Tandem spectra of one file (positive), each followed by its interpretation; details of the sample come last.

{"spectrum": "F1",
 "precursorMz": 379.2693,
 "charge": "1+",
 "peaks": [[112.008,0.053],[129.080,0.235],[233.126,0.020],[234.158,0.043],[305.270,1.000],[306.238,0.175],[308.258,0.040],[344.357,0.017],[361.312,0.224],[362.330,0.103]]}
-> Neutral losses: C2H2O3 to 305.270. Ranked ion formulas (unconfirmed): C19H39O7+ 0.22. It comes off at 1521 s. Energy setting: 35.

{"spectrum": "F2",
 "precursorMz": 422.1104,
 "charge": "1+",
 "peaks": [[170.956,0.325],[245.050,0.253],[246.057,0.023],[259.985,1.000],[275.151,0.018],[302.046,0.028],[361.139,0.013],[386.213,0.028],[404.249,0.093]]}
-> Ranked ion formulas (unconfirmed): C14H27NNaO8P2+ 0.23. It comes off at 1534 s. Energy setting: 35.

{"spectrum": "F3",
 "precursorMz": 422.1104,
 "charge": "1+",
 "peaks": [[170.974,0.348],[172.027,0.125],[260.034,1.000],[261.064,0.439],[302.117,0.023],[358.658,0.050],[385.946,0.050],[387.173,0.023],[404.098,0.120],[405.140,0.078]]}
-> Unknown. It comes off at 1538 s. Energy setting: 35.

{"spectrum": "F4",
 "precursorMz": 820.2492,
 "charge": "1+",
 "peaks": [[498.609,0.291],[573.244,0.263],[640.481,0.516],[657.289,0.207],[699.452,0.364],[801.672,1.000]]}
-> Ion formula probably C34H46NO22+. Much of the strong signal is not assigned to this ion. It comes off at 1538 s. Energy setting: 35.

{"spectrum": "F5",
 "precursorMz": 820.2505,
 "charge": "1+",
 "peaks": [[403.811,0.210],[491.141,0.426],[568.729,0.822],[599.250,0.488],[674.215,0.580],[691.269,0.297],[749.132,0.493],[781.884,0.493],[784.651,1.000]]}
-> Ion formula probably C34H46NO22+. Much of the strong signal is not assigned to this ion. It comes off at 1540 s. Energy setting: 35.

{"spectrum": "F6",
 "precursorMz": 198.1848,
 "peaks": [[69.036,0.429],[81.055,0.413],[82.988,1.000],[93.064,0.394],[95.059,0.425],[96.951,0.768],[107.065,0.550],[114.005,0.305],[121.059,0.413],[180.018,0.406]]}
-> Unassigned. It comes off at 1556 s. Energy setting: 35.

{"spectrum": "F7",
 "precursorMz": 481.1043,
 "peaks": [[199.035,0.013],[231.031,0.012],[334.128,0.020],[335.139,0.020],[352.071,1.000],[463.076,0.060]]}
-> Ranked ion formulas (unconfirmed): C22H22N2NaO7S+ 0.11. The spectrum may be mixed. It comes off at 1579 s. Energy setting: 35.

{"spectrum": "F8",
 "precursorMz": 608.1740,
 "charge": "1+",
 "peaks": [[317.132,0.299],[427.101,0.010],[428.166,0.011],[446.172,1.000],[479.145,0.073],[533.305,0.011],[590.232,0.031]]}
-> Ranked ion formulas (unconfirmed): C29H31NNaO12+ 0.27. It comes off at 1583 s. Energy setting: 35.

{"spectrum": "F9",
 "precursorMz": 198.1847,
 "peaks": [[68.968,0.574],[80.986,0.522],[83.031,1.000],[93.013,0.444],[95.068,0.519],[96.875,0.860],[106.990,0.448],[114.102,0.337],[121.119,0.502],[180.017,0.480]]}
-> Ion formula probably C12H24NO+. A better scan would help confirm this. Much of the strong signal is not assigned to this ion. It comes off at 1592 s. Energy setting: 35.

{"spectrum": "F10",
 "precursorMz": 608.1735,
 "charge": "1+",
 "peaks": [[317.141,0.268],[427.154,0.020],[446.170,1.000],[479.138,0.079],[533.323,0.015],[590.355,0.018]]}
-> Ranked ion formulas (unconfirmed): C29H31NNaO12+ 0.19. It comes off at 1620 s. Energy setting: 35.

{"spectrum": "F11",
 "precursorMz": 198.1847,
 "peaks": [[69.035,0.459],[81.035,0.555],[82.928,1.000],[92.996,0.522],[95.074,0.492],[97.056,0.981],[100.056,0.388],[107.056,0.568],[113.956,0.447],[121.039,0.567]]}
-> No annotation. It comes off at 1636 s. Energy setting: 35.

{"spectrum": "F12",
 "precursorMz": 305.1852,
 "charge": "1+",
 "peaks": [[129.059,0.014],[155.183,0.039],[177.048,0.024],[234.113,1.000,"C13H16NO3+"],[287.104,0.018]]}
-> Ion formula probably C17H25N2O3+. Estimated probability 0.65. It comes off at 1681 s. Energy setting: 35.

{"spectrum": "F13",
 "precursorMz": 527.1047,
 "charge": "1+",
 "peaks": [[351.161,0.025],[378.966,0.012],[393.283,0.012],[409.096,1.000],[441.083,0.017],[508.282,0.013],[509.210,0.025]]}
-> Ranked ion formulas (unconfirmed): C17H30NaO13P2+ 0.46. It comes off at 1698 s. Energy setting: 35.

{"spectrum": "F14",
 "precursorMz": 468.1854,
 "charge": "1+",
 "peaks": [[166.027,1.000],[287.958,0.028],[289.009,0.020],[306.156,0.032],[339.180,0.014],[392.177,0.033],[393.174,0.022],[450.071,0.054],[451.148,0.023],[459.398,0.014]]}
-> No annotation. It comes off at 1701 s. Energy setting: 35.

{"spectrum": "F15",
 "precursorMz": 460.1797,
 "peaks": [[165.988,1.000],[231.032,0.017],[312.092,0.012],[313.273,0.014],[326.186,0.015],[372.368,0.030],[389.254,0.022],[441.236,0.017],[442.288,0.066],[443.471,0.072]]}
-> Unknown. The spectrum may be mixed. It comes off at 1714 s. Energy setting: 35.

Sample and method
Listed for the study as a whole: Petroselinum crispum, blank sample
MS platform: LTQ-FT (Thermo Fisher Scientific)
Run details: treatment: cultivation shelf grown; organism: Petroselinum crispum; cultivar: Paramount; tissue: root
Dataset: LC-MS analysis of parsley
Repository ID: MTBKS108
